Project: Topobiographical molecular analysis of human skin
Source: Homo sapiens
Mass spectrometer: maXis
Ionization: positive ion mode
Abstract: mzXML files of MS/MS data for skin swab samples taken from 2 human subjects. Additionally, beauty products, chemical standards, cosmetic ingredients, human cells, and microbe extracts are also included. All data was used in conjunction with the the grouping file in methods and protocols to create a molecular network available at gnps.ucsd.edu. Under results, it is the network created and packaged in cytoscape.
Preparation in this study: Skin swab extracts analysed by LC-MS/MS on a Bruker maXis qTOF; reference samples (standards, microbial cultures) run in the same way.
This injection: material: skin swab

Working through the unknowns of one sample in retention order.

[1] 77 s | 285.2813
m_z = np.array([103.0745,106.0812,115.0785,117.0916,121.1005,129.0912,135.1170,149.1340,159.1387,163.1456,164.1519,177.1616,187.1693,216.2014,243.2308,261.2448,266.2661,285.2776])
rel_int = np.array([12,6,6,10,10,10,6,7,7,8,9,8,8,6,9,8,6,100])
Tentatively Methyl heptadecanoate, CCCCCCCCCCCCCCCCC(=O)OC or a related isomer (C18H36O2, [M+H]+).

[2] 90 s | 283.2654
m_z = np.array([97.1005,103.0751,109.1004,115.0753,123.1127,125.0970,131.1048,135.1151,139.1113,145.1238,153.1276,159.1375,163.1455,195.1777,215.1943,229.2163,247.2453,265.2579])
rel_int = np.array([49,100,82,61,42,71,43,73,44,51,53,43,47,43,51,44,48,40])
Ion formula probably C18H35O2+. Confidence 0.80.
Fragment ions: 97.1005 = C7H13+; 103.0751 = C5H11O2+; 109.1004 = C8H13+; 115.0753 = C6H11O2+; 125.0970 = C8H13O+; 131.1048 = C7H15O2+; 135.1151 = C10H15+; 139.1113 = C9H15O+; 153.1276 = C10H17O+; 159.1375 = C9H19O2+; 229.2163 = C14H29O2+

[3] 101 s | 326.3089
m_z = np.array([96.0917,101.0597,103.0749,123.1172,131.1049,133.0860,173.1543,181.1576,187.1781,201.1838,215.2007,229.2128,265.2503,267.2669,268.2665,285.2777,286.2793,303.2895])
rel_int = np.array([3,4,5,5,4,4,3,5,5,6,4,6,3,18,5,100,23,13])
Ion formula probably C20H40NO2+. Confidence 0.69.
Fragment ions: 103.0749 = C5H11O2+; 123.1172 = C9H15+; 131.1049 = C7H15O2+; 181.1576 = C12H21O+; 201.1838 = C12H25O2+; 229.2128 = C14H29O2+; 267.2669 = C18H35O+; 285.2777 = C18H37O2+

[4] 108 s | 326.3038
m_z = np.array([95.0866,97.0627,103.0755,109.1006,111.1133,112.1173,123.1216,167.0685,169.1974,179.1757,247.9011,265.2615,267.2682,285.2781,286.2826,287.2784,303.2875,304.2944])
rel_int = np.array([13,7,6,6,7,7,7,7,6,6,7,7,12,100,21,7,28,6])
Ion formula probably C20H40NO2+. This scan alone may not settle the call. Confidence 0.58.
Candidates for C20H36O2 [M+NH4]+, with the chance of each: Sclareol, C=CC(C)(O)CCC1C(C)(O)CCC2C(C)(C)CCCC21C, p=14%; not listed, p=86%
Fragment ions: 95.0866 = C7H11+; 97.0627 = C6H9O+; 103.0755 = C5H11O2+; 109.1006 = C8H13+; 267.2682 = C18H35O+; 285.2781 = C18H37O2+

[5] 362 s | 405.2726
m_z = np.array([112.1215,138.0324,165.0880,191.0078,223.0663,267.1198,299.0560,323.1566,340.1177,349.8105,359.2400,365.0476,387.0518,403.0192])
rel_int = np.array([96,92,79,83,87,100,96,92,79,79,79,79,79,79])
Ion formula probably C21H38N2NaO4+. Another ion of the same compound would help confirm this.

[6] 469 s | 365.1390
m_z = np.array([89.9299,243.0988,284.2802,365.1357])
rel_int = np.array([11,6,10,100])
Ion formula probably C20H22NaO5+. Another ion of the same compound would help confirm this.

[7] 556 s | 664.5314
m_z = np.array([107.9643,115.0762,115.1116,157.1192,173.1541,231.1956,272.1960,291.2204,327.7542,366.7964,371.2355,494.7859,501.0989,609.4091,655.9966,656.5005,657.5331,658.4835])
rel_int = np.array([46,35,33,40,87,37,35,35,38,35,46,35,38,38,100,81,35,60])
Ion formula probably C36H74NO9+. This scan alone may not settle the call.

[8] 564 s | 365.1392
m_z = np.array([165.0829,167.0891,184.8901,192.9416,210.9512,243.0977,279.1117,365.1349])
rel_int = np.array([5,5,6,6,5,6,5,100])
Ion formula probably C20H22NaO5+. This scan alone may not settle the call.

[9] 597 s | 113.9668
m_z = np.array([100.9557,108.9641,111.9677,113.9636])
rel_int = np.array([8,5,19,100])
Likely inorganic or metal-containing ion. This scan alone may not settle the call. Confidence 0.75.

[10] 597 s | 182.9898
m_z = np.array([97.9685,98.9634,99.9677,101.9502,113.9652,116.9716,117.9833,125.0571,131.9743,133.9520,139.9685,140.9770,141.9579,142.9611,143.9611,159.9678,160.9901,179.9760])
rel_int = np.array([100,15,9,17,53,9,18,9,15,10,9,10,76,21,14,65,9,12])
Likely inorganic or metal-containing ion. Confidence 0.80.

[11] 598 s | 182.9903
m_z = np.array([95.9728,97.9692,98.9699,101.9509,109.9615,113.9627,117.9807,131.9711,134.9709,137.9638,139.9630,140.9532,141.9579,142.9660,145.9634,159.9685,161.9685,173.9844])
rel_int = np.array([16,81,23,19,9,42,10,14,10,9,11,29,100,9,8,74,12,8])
Likely inorganic or metal-containing ion. Confidence 0.80.

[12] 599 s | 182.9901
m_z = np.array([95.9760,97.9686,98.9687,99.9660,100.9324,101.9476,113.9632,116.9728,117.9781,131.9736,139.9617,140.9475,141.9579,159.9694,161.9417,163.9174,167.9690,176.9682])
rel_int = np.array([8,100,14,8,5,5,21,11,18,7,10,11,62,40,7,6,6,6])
Likely inorganic or metal-containing ion. Confidence 0.80.
